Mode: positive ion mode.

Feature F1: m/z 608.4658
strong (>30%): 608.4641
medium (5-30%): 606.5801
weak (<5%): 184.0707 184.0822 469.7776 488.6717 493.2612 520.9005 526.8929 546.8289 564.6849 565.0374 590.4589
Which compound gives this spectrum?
Ion formula probably C32H67NO7P+. Retention 7.1 min.

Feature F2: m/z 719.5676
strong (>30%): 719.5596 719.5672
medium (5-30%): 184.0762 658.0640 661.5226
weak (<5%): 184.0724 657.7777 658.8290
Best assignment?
Ion formula probably C39H80N2O7P+. (p = 0.53). Retention 6.8 min.
Annotated peaks: 184.0724 C5H15NO4P+; 184.0762 C12H10NO+; 719.5672 C39H80N2O7P+ (precursor)

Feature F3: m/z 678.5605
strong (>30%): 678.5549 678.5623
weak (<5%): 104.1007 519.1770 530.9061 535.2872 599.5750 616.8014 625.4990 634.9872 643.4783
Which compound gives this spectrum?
Ion formula probably C37H78N2O6P+. The selected precursor is its M+1 isotope peak. Retention 8.0 min.

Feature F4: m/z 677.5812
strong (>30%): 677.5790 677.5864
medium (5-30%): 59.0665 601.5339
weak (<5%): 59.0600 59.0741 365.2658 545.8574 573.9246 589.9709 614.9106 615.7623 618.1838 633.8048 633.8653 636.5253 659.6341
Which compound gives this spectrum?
Reads as inorganic or metal-containing ion. (p = 0.65). Retention 12.5 min.

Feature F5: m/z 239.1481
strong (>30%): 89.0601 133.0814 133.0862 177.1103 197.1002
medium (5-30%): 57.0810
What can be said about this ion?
[M+H]+ of C10H22O6; best candidate, uncertain: pentaethylene glycol, OCCOCCOCCOCCOCCO. (p = 0.63). Retention 2.6 min.
Possible structures for C10H22O6 [M+H]+ (probability): pentaethylene glycol, OCCOCCOCCOCCOCCO, p=63%; something else, p=37%
Annotated peaks: 89.0601 C4H9O2+; 133.0862 C6H13O3+; 197.1002 C7H17O6+ (loss of C3H6)

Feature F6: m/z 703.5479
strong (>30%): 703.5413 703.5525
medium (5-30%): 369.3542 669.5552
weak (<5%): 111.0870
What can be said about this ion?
Ion formula probably C39H77NO7P+. The selected precursor is its M+1 isotope peak. Retention 12.5 min.

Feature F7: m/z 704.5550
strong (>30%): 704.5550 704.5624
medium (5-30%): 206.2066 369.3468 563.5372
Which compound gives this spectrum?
Ion formula probably C39H79NO7P+. This scan alone may not settle the call. (p = 0.72). Retention 12.7 min.
Annotated peaks: 563.5372 C37H71O3+; 704.5550 C39H79NO7P+ (precursor); 704.5624 C39H79NO7P+ (precursor)

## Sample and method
Organism or sample type: Homo sapiens
Preparation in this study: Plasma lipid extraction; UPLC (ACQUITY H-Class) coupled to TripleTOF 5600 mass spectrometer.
Material: plasma
Title: Comparable plasma lipid changes in patients with high-grade cervical intraepithelial neoplasia and patients with cervical cancer
Tags: Cervical cancer, Lipid metabolism
MassIVE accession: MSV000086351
